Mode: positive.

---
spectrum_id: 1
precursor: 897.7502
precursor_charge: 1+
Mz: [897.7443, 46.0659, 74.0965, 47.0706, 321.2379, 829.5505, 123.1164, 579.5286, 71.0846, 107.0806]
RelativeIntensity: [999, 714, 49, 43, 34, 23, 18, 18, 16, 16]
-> Fragments with one fitting formula: 74.0965 C4H12N+, 46.0659 C2H8N+. No formula scored well. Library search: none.

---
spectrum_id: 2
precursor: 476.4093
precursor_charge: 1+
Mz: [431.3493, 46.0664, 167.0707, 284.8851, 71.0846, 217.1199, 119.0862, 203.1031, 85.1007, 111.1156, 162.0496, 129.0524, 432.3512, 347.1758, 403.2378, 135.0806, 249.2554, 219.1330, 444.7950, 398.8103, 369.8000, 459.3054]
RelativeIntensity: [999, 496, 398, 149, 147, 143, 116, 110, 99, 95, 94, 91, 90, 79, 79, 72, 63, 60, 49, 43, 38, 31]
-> Tentative composition C30H54NO3+.
Fragment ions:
- 71.0846 = C5H11+
- 85.1007 = C6H13+
- 111.1156 = C8H15+
- 119.0862 = C9H11+
- 135.0806 = C9H11O+
- 167.0707 = C9H11O3+
- 249.2554 = C18H33+
- 431.3493 = C28H47O3+

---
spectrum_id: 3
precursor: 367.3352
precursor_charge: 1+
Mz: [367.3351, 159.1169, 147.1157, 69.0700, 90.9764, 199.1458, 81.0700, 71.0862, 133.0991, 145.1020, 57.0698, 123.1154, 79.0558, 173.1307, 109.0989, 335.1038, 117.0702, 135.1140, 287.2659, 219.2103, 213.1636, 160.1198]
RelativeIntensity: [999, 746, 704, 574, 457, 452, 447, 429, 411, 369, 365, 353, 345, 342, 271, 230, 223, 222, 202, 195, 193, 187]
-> Ion formula C27H43+; adduct and structure open.

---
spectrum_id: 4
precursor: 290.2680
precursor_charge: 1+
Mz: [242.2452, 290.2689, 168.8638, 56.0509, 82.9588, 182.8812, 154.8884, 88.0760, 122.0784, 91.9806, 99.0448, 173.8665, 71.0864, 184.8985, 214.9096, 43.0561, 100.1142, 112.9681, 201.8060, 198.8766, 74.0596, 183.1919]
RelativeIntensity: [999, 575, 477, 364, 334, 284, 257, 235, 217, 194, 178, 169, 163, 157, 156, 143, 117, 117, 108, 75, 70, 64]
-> Ion C16H36NO3+, likely [M+H]+ of C16H35NO3; structure open. Much of the strong signal is not assigned to this ion.

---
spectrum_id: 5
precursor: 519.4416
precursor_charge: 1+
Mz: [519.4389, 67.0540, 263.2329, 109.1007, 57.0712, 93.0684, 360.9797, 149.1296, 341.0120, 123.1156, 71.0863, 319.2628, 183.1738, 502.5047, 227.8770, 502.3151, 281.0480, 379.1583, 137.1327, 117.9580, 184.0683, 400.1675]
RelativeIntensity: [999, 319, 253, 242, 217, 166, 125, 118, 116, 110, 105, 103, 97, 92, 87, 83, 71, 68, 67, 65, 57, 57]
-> Fragments with one fitting formula: 137.1327 C10H17+, 109.1007 C8H13+, 71.0863 C5H11+, 67.0540 C5H7+. No formula scored well. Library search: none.

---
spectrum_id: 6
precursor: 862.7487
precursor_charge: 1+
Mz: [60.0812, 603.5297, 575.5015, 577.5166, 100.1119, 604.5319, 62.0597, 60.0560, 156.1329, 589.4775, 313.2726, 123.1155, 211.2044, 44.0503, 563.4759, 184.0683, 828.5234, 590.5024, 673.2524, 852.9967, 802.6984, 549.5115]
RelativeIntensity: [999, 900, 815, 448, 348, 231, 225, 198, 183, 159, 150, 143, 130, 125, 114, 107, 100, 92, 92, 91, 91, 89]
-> Fragments with one fitting formula: 100.1119 C6H14N+, 62.0597 C2H8NO+, 60.0812 C3H10N+, 44.0503 C2H6N+. No formula scored well. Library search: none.

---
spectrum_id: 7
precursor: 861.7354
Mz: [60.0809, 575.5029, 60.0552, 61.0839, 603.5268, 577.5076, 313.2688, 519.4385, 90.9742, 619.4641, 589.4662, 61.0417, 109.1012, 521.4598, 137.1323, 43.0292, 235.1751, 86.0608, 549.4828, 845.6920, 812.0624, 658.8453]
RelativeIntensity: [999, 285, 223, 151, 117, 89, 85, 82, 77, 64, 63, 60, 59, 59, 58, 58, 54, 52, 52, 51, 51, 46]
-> Fragments with one fitting formula: 137.1323 C10H17+, 109.1012 C8H13+, 86.0608 C4H8NO+, 60.0809 C3H10N+. No formula scored well. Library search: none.

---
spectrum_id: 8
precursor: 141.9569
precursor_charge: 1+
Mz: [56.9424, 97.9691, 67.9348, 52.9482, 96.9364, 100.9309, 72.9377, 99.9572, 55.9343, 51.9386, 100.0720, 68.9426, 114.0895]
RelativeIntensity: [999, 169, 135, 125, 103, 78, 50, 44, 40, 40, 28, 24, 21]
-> Reads as inorganic or metal-containing ion.

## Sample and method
Species: Homo sapiens
MS platform: 6545 Q-TOF LC/MS
Title: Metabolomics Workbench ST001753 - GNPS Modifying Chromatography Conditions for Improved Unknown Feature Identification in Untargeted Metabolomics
Tags: GNPS
Repository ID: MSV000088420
